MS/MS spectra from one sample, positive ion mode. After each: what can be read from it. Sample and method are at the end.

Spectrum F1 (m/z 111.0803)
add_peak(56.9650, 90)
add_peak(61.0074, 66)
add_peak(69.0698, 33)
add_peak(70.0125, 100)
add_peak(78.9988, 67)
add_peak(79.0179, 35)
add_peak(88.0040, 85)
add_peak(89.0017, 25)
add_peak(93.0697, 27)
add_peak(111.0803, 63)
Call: Ion C7H11O+, likely [M+H]+ of C7H10O; structure open. Much of the strong signal is not assigned to this ion. Retention time: 319 s.

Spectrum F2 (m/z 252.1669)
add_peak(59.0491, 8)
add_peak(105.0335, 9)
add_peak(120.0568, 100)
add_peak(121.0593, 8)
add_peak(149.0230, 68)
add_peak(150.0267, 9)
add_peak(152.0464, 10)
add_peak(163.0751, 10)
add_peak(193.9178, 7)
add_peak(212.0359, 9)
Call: Fragments with one fitting formula: 59.0491 C3H7O+. Retention time: 322 s.

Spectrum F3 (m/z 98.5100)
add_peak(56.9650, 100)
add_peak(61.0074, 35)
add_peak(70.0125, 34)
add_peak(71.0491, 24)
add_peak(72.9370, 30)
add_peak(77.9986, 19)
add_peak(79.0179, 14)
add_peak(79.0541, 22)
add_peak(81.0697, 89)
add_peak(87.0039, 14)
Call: No annotation. Retention time: 325 s.

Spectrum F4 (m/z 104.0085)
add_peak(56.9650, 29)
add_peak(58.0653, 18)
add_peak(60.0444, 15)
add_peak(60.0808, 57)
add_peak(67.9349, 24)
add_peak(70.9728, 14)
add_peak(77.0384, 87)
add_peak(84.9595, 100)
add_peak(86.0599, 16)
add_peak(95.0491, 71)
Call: Not annotated. Retention time: 325 s.

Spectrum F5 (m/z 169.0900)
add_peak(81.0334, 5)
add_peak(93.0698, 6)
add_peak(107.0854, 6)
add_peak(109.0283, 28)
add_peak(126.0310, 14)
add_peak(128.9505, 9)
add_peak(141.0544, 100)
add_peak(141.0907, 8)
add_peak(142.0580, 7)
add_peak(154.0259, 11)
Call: Fragments with one fitting formula: 107.0854 C8H11+, 93.0698 C7H9+. Retention time: 325 s.

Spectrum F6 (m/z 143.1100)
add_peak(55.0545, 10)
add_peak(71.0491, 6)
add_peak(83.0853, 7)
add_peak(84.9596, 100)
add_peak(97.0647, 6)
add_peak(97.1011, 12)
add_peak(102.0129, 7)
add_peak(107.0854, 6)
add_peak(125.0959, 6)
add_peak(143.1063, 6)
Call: Unknown. Retention time: 326 s.

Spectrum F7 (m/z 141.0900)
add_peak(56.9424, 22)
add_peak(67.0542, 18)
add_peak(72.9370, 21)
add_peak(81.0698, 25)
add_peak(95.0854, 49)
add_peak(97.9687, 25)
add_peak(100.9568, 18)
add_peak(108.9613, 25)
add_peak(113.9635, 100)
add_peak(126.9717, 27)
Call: Ion C8H13O2+, likely [M+H]+ of C8H12O2; structure open. Much of the strong signal is not assigned to this ion. Retention time: 330 s.

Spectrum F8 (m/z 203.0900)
add_peak(89.9398, 32)
add_peak(93.0697, 28) = C7H9+
add_peak(99.9689, 45)
add_peak(107.0853, 71) = C8H11+ loss of CH4O5
add_peak(111.0801, 56) = C7H11O+ loss of C2H4O4
add_peak(131.9503, 31)
add_peak(139.0752, 100) = C8H11O2+ loss of CH2O2 + H2O
add_peak(143.9590, 40)
add_peak(153.0905, 68)
add_peak(157.0497, 29) = C7H9O4+ loss of C2H6O
Call: Best ion formula, uncertain: C9H15O5+. The call may need more than this one scan. Retention time: 332 s.

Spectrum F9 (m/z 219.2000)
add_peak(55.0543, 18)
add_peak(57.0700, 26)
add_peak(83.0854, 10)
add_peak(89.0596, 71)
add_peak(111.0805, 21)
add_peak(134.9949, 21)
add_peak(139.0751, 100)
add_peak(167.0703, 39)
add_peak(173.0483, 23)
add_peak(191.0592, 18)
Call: Unassigned. Retention time: 333 s.

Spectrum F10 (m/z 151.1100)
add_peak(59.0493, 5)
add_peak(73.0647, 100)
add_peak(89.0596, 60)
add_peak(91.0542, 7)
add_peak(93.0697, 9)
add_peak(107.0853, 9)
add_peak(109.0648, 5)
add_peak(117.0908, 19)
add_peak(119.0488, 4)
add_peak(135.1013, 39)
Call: Composition C10H15O+; not identified further. Much of the strong signal is not assigned to this ion. Retention time: 336 s.

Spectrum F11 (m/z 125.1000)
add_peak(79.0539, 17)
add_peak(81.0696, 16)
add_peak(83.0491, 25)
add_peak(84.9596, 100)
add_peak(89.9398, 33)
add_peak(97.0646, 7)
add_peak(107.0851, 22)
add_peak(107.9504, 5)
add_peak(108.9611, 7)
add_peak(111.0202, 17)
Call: Not annotated. Retention time: 336 s.

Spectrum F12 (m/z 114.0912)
add_peak(55.0543, 1) = C4H7+ loss of C2H5NO
add_peak(67.0541, 2) = C5H7+ loss of CH5NO
add_peak(68.0492, 1) = C4H6N+ loss of C2H6O
add_peak(69.0699, 11) = C5H9+ loss of CH3NO
add_peak(72.9370, 10)
add_peak(73.0647, 3) = C4H9O+ loss of C2H3N
add_peak(79.0541, 8) = C6H7+ loss of H2O + NH3
add_peak(96.0806, 5) = C6H10N+ loss of H2O
add_peak(97.0646, 5) = C6H9O+ loss of NH3
add_peak(114.0912, 100) = precursor
Call: Tentatively Caprolactam, OC1=NCCCCC1 (C6H11NO, [M+H]+). Retention time: 337 s.
Possible structures (probability): Caprolactam, OC1=NCCCCC1 as [M+H]+, p=0.64; Aminocaproic acid, NCCCCCC(=O)O as [M+H-H2O]+, p=0.04; not listed, p=0.32

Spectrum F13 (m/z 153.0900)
add_peak(73.0647, 100) = C4H9O+ loss of C5H4O
add_peak(74.0680, 13)
add_peak(79.0541, 9) = C6H7+ loss of C3H6O2
add_peak(89.0596, 52)
add_peak(107.0854, 14) = C8H11+ loss of CH2O2
add_peak(117.0909, 18)
add_peak(117.9347, 15)
add_peak(125.0596, 10) = C7H9O2+ loss of C2H4
add_peak(135.1015, 37)
add_peak(135.9453, 10)
Call: Ion C9H13O2+, likely [M+H]+ of C9H12O2; structure open. Retention time: 341 s.

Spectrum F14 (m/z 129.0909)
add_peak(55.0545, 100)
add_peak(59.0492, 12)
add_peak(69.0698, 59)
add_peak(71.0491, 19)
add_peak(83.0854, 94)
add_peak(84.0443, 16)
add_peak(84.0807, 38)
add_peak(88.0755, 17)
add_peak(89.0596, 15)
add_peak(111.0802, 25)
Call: Losses from the precursor: H2O to 111.0802, CH2O2 to 83.0854, C2H4O2 to 69.0698. Fragments with one fitting formula: 111.0802 C7H11O+, 89.0596 C4H9O2+, 88.0755 C4H10NO+, 84.0807 C5H10N+, 84.0443 C4H6NO+, 83.0854 C6H11+, 71.0491 C4H7O+, 69.0698 C5H9+, 59.0492 C3H7O+, 55.0545 C4H7+. Retention time: 344 s.

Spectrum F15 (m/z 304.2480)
add_peak(69.0699, 21) = C5H9+
add_peak(75.0263, 2)
add_peak(111.1166, 21) = C8H15+
add_peak(137.0595, 100) = C8H9O2+
add_peak(138.0632, 15)
add_peak(208.8833, 2)
add_peak(235.8697, 3)
add_peak(286.2183, 8)
Call: Likely 2,2,4-Trimethyl-1,3-pentadienol diisobutyrate, CC(C)C(=O)OCC(C)(C)C(OC(=O)C(C)C)C(C)C (C16H30O4, [M+NH4]+). Retention time: 346 s.
Possible structures for C16H30O4 [M+NH4]+ (probability): 2,2,4-Trimethyl-1,3-pentadienol diisobutyrate, CC(C)C(=O)OCC(C)(C)C(OC(=O)C(C)C)C(C)C, p=0.85; not listed, p=0.15

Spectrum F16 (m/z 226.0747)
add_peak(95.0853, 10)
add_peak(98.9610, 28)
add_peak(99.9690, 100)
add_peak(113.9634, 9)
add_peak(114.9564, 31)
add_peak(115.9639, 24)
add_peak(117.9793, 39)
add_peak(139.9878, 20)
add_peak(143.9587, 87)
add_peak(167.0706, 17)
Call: Fragments with one fitting formula: 95.0853 C7H11+. Retention time: 349 s.

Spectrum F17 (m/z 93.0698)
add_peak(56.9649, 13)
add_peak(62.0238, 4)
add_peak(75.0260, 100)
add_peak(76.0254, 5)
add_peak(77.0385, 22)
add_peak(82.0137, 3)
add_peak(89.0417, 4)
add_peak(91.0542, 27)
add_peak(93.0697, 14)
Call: Composition C7H9+; not identified further. Much of the strong signal is not assigned to this ion. Retention time: 352 s.

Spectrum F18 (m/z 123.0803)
add_peak(56.9650, 41)
add_peak(61.0074, 92)
add_peak(67.0542, 12) = C5H7+ loss of C3H4O
add_peak(70.0125, 100)
add_peak(79.0177, 42) = C5H3O+ loss of C3H8
add_peak(79.0541, 27) = C6H7+ loss of C2H4O
add_peak(81.0697, 34) = C6H9+ loss of C2H2O
add_peak(95.0489, 27) = C6H7O+ loss of C2H4
add_peak(95.0854, 22) = C7H11+ loss of CO
add_peak(123.0803, 28) = precursor
Call: Ion C8H11O+, likely [M+H]+ of C8H10O; structure open. Retention time: 360 s.
Possible structures for C8H10O [M+H]+ (probability): 1-Phenylethanol, CC(O)c1ccccc1, p=0.05; 2-Methylbenzyl alcohol, Cc1ccccc1CO, p=0.05; 3-methylbenzyl alcohol, Cc1cccc(CO)c1, p=0.04; not listed, p=0.86

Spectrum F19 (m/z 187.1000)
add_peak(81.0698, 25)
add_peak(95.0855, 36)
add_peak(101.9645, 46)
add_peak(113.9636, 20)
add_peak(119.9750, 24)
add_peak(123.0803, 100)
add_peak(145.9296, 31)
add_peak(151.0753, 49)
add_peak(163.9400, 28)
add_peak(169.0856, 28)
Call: Fragments with one fitting formula: 95.0855 C7H11+, 81.0698 C6H9+. Retention time: 362 s.

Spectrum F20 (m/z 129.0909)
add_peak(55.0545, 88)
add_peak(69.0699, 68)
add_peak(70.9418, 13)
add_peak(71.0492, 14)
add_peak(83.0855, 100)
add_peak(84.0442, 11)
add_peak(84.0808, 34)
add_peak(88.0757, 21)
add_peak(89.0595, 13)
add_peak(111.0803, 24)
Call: Losses from the precursor: H2O to 111.0803, CH2O2 to 83.0855, C2H4O2 to 69.0699. Fragments with one fitting formula: 111.0803 C7H11O+, 89.0595 C4H9O2+, 88.0757 C4H10NO+, 84.0808 C5H10N+, 84.0442 C4H6NO+, 83.0855 C6H11+, 71.0492 C4H7O+, 69.0699 C5H9+, 55.0545 C4H7+. Retention time: 365 s.

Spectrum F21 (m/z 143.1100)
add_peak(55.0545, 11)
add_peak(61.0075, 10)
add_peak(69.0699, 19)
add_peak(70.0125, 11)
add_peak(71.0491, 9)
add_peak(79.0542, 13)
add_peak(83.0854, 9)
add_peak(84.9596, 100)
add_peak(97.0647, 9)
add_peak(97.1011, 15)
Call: No confident match or formula. Retention time: 371 s.

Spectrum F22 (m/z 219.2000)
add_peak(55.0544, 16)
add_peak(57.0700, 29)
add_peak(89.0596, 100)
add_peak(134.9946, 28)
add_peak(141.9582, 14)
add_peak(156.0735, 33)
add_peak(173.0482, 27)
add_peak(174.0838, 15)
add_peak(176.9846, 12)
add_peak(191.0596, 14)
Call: No confident match or formula. Retention time: 371 s.

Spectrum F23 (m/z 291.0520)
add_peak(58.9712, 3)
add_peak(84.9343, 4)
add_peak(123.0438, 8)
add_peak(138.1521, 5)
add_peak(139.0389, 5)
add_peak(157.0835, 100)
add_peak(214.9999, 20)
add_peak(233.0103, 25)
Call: Fragments with one fitting formula: 139.0389 C7H7O3+, 123.0438 C7H7O2+. Retention time: 379 s.

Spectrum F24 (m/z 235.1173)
add_peak(111.0437, 23) = C6H7O2+
add_peak(135.0801, 19) = C9H11O+
add_peak(144.9943, 30)
add_peak(153.0908, 22) = C9H13O2+ loss of CH6O4
add_peak(155.0701, 47) = C8H11O3+ loss of C2H8O3
add_peak(163.0046, 44)
add_peak(173.0804, 56) = C8H13O4+ loss of C2H6O2
add_peak(189.0207, 88)
add_peak(207.0317, 34)
add_peak(217.1068, 100) = C10H17O5+ loss of H2O
Call: Best ion formula, uncertain: C10H19O6+. Retention time: 383 s.
Possible structures for C10H18O6 [M+H]+ (probability): bis(2-hydroxyethyl) hexanedioate, O=C(CCCCC(=O)OCCO)OCCO, p=0.20; 6-[2-(2-hydroxyethoxy)ethoxy]-6-oxohexanoic acid, O=C(O)CCCCC(=O)OCCOCCO, p=0.04; not listed, p=0.76

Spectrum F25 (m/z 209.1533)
add_peak(59.0493, 87) = C3H7O+
add_peak(84.9595, 100)
add_peak(93.0698, 13) = C7H9+
add_peak(119.0856, 31) = C9H11+ loss of C4H10O2
add_peak(121.0647, 25) = C8H9O+ loss of C5H12O
add_peak(133.1010, 31) = C10H13+ loss of C3H8O2
add_peak(149.0592, 25)
add_peak(151.1115, 31) = C10H15O+ loss of C3H6O
add_peak(177.0542, 41)
add_peak(191.0703, 22)
Call: Composition C13H21O2+; not identified further. Retention time: 384 s.
Possible structures for C13H20O2 [M+H]+ (probability): CC(=O)C=CC12OC1(C)CCCC2(C)C, p=0.22; hydroxy-beta-ionone, CC(=O)C=CC1=C(C)CC(O)CC1(C)C, p=0.08; not listed, p=0.70

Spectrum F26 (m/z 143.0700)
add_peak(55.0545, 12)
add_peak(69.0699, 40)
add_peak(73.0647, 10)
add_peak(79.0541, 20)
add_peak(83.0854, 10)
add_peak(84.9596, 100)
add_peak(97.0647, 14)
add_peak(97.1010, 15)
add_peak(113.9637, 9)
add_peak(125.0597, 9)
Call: Ion C7H11O3+, likely [M+H]+ of C7H10O3; structure open. Much of the strong signal is not assigned to this ion. Retention time: 384 s.

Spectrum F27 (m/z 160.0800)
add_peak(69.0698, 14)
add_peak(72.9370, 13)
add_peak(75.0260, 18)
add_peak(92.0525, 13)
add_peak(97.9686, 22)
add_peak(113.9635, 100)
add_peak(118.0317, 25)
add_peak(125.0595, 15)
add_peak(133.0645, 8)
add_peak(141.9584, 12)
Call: Fragments with one fitting formula: 69.0698 C5H9+. Retention time: 385 s.

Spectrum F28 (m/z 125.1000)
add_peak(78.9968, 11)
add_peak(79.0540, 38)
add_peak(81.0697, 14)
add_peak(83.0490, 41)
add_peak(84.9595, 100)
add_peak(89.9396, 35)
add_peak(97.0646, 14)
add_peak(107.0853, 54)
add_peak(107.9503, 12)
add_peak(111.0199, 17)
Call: No annotation. Retention time: 385 s.

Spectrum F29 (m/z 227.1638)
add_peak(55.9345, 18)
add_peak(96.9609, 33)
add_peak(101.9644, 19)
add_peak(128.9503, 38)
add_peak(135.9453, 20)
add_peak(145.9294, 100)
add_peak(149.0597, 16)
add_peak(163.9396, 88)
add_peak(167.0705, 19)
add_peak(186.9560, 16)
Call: Likely inorganic or metal-containing ion. Retention time: 387 s.

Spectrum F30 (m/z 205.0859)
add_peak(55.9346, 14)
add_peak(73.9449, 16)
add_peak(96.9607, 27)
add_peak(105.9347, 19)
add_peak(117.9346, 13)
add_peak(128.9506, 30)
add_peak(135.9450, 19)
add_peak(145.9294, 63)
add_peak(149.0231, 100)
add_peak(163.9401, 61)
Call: Tentatively Monobutyl phthalate, CCCCOC(=O)c1ccccc1C(=O)O or a related isomer (C12H14O4, [M+H-H2O]+). Much of the strong signal is not assigned to this ion. Retention time: 391 s.

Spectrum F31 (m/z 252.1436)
add_peak(107.0490, 20) = C7H7O+
add_peak(107.0856, 9) = C8H11+
add_peak(120.0568, 68) = C8H8O+•
add_peak(125.0957, 18) = C8H13O+
add_peak(135.0802, 49) = C9H11O+
add_peak(149.0232, 54)
add_peak(153.0908, 100) = C9H13O2+ loss of CH9NO4
add_peak(163.0752, 36) = C10H11O2+ loss of H11NO4
add_peak(171.1013, 29) = C9H15O3+ loss of CH7NO3
add_peak(181.0854, 31) = C10H13O3+ loss of H9NO3
Call: Best ion formula, uncertain: C10H22NO6+. Retention time: 391 s.

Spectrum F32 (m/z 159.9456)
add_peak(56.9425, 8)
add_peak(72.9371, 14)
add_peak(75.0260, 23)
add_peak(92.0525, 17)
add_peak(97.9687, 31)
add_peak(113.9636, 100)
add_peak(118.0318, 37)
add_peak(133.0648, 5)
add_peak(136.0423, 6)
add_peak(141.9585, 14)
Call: Likely inorganic or metal-containing ion. Retention time: 392 s.

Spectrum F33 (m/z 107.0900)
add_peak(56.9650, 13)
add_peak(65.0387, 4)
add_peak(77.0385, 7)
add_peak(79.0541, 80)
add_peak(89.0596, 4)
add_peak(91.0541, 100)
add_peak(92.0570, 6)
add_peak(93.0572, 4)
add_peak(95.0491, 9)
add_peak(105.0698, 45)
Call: Unknown. Retention time: 395 s.

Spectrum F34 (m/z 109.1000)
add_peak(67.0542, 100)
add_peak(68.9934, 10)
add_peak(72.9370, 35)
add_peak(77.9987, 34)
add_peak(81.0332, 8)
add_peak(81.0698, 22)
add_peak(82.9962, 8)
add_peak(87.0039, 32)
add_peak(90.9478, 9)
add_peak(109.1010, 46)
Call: Losses from the precursor: C2H4 to 81.0698, C3H6 to 67.0542. Fragments with one fitting formula: 81.0698 C6H9+, 67.0542 C5H7+. Retention time: 395 s.

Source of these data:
Listed for the study as a whole: Bacteria, Fungi
Mass spectrometer: Q Exactive Plus
Sample: method: reverse phase LC-MS/MS, Q Exactive Plus; material: wood shavings extract; extract: 50% methanol soak
Title: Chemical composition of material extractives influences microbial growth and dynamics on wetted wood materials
Keywords: metabolomics, built environment, wood
